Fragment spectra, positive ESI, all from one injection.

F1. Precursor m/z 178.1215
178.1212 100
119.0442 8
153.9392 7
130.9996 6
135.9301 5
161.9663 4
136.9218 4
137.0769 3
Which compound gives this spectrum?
Ion formula probably C11H16NO+. A better scan would help confirm this. Eluted at 10.9 min.

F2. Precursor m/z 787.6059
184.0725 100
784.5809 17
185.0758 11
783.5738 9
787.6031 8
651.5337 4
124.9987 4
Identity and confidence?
Ion formula C44H85NO8P+; adduct and structure open. What was isolated is the M+1 isotope of that ion. (p = 0.90). Eluted at 11.5 min.

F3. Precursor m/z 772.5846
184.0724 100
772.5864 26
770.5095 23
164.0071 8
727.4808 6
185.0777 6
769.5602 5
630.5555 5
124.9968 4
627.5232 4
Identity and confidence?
Likely formula C43H82NO8P ([M+H]+, ion C43H83NO8P+). Class: Glycerophospholipids. (p = 0.98). Eluted at 10.9 min.
Assigned peaks: 772.5864 C43H83NO8P+ (precursor); 630.5555 C37H77NO4P+; 184.0724 C5H15NO4P+

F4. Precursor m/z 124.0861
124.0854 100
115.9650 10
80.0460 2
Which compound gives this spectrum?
Ion formula probably C6H10N3+. A better scan would help confirm this. Eluted at 10.8 min.

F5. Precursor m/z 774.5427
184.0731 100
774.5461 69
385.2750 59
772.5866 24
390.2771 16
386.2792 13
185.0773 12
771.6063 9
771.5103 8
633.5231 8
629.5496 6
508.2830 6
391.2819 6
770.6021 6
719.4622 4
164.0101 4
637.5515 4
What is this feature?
Ion formula probably C45H77NO7P+. (p = 0.80). Eluted at 11.2 min.
Assigned peaks: 774.5461 C45H77NO7P+ (precursor); 637.5515 C43H73O3+; 633.5231 C43H69O3+; 629.5496 C41H73O4+; 508.2830 C27H43NO6P+; 184.0731 C5H15NO4P+; 164.0101 C4H7NO4P+

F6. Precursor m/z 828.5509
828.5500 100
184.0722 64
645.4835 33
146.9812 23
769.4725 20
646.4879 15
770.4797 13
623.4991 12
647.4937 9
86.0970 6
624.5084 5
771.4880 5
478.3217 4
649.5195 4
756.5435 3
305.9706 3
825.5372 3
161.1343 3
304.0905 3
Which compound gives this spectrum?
Ion formula probably C46H80NNaO8P+. Class: Glycerophospholipids. (p = 0.89). Eluted at 10.9 min.
Assigned peaks: 828.5500 C46H80NNaO8P+ (precursor); 771.4880 C43H73NaO8P+; 770.4797 C43H72NaO8P+•; 769.4725 C43H71NaO8P+; 649.5195 C43H69O4+; 304.0905 C10H20NNaO6P+; 146.9812 C2H5NaO4P+; 86.0970 C5H12N+

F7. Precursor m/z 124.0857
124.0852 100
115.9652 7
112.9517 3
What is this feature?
Ion formula probably C6H10N3+. A better scan would help confirm this. Eluted at 11.4 min.

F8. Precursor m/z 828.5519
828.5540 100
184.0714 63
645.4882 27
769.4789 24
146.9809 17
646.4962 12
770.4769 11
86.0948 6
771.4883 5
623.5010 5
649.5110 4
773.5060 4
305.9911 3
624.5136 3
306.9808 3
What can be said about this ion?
Ion formula probably C46H80NNaO8P+. (p = 0.89). Eluted at 10.9 min.
Assigned peaks: 828.5540 C46H80NNaO8P+ (precursor); 771.4883 C43H73NaO8P+; 769.4789 C43H71NaO8P+; 645.4882 C43H65O4+; 146.9809 C2H5NaO4P+

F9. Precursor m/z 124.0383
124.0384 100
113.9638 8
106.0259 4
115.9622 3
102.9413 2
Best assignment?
Ion formula probably C6H6NO2+. A better scan would help confirm this. Eluted at 10.7 min.

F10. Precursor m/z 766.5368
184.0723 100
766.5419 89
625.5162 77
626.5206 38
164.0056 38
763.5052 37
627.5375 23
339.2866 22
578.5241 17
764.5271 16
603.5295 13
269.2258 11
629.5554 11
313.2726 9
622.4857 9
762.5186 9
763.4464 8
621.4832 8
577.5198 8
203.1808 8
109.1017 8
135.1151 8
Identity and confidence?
Ion formula probably C43H77NO8P+. (p = 0.87). Eluted at 10.8 min.
Assigned peaks: 766.5419 C43H77NO8P+ (precursor); 625.5162 C41H69O4+; 603.5295 C39H71O4+; 339.2866 C21H39O3+; 313.2726 C19H37O3+; 269.2258 C20H29+; 184.0723 C5H15NO4P+; 135.1151 C10H15+; 109.1017 C8H13+

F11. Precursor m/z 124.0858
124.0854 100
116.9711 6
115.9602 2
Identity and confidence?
Ion formula probably C6H10N3+. A better scan would help confirm this. Eluted at 11.4 min.

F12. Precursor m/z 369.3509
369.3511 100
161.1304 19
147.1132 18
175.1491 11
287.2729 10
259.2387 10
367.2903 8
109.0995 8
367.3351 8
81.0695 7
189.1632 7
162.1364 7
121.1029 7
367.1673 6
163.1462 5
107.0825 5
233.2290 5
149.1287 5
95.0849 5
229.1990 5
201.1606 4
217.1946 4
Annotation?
Ion formula C27H45+; adduct and structure open. A better scan would help confirm this. Eluted at 11.4 min.

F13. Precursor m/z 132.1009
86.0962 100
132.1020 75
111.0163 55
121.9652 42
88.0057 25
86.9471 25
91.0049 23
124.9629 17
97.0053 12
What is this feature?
Ion formula C6H14NO2+; adduct and structure open. A better scan would help confirm this. Eluted at 11.1 min.

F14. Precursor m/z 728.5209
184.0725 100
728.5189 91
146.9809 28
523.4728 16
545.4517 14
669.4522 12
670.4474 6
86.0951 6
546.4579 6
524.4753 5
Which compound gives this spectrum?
Ion formula probably C38H76NNaO8P+. (p = 0.87). Eluted at 11.4 min.
Assigned peaks: 728.5189 C38H76NNaO8P+ (precursor); 146.9809 C2H5NaO4P+; 86.0951 C5H12N+

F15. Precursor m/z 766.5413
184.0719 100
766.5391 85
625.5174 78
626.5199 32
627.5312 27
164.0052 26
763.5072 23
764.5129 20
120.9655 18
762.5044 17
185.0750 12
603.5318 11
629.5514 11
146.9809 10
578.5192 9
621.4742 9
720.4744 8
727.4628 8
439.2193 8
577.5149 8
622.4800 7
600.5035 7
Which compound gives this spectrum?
Ion formula probably C43H77NO8P+. Class: Glycerophospholipids. (p = 0.75). Eluted at 10.8 min.
Assigned peaks: 766.5391 C43H77NO8P+ (precursor); 629.5514 C41H73O4+; 627.5312 C41H71O4+; 625.5174 C41H69O4+; 603.5318 C39H71O4+; 577.5149 C37H69O4+; 184.0719 C5H15NO4P+

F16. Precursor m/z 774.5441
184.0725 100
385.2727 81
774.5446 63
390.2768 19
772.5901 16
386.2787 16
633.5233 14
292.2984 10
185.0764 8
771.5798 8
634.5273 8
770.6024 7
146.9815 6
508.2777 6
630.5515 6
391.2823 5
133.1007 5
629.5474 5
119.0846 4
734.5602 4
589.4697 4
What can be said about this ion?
Ion formula probably C45H77NO7P+. (p = 0.80). Eluted at 11.2 min.
Assigned peaks: 774.5446 C45H77NO7P+ (precursor); 633.5233 C43H69O3+; 629.5474 C41H73O4+; 589.4697 C37H66O3P+; 508.2777 C27H43NO6P+; 292.2984 C20H38N+; 184.0725 C5H15NO4P+; 133.1007 C10H13+; 119.0846 C9H11+

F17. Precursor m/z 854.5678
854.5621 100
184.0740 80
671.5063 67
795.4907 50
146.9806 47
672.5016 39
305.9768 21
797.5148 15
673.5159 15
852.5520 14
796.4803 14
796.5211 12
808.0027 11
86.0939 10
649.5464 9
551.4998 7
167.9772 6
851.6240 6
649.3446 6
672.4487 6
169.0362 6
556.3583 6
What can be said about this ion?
Ion formula probably C48H82NNaO8P+. Class: Glycerophospholipids. (p = 0.58). Eluted at 11.1 min.
Assigned peaks: 854.5621 C48H82NNaO8P+ (precursor); 796.4803 C44H72NNaO8P+; 795.4907 C45H73NaO8P+; 146.9806 C2H5NaO4P+

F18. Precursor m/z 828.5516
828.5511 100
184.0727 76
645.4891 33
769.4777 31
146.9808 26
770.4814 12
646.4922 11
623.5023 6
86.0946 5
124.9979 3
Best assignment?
Ion formula probably C46H80NNaO8P+. (p = 0.89). Eluted at 11.0 min.
Assigned peaks: 828.5511 C46H80NNaO8P+ (precursor); 769.4777 C43H71NaO8P+; 645.4891 C43H65O4+; 146.9808 C2H5NaO4P+

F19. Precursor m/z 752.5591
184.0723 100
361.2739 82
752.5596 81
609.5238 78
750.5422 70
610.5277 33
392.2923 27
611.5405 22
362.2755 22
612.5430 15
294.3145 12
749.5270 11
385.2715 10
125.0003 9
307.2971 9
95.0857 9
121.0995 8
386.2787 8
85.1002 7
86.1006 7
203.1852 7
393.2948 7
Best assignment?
Ion formula probably C43H79NO7P+. (p = 0.55). Eluted at 11.5 min.
Assigned peaks: 752.5596 C43H79NO7P+ (precursor); 612.5430 C37H75NO3P+; 611.5405 C41H71O3+; 386.2787 C21H41NO3P+; 361.2739 C23H37O3+; 307.2971 C21H39O+; 294.3145 C20H40N+; 184.0723 C5H15NO4P+; 125.0003 C2H6O4P+; 95.0857 C7H11+; 85.1002 C6H13+

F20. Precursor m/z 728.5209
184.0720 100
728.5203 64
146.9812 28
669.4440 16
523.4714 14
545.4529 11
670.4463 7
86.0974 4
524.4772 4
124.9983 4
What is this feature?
Ion formula probably C38H76NNaO8P+. (p = 0.87). Eluted at 11.4 min.
Assigned peaks: 728.5203 C38H76NNaO8P+ (precursor); 669.4440 C35H67NaO8P+; 146.9812 C2H5NaO4P+

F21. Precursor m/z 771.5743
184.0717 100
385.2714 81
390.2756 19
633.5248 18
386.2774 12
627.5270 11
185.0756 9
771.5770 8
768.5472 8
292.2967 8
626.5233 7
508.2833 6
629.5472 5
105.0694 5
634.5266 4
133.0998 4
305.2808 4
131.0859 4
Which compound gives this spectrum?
Ion formula probably C43H81NO8P+. Eluted at 11.5 min.

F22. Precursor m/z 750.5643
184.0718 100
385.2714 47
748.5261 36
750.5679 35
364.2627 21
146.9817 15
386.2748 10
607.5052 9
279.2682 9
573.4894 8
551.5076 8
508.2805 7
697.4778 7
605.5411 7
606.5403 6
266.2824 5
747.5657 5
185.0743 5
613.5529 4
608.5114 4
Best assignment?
Likely formula C40H80NO9P ([M+H]+, ion C40H81NO9P+). (p = 0.72). Eluted at 11.2 min.
Assigned peaks: 750.5679 C40H81NO9P+ (precursor); 607.5052 C34H72O6P+; 606.5403 C38H72NO4+; 573.4894 C37H65O4+; 364.2627 C25H34NO+; 279.2682 C19H35O+; 266.2824 C18H36N+; 184.0718 C5H15NO4P+

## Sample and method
Acquired on: maXis
Sample metadata: run type: blank
Title: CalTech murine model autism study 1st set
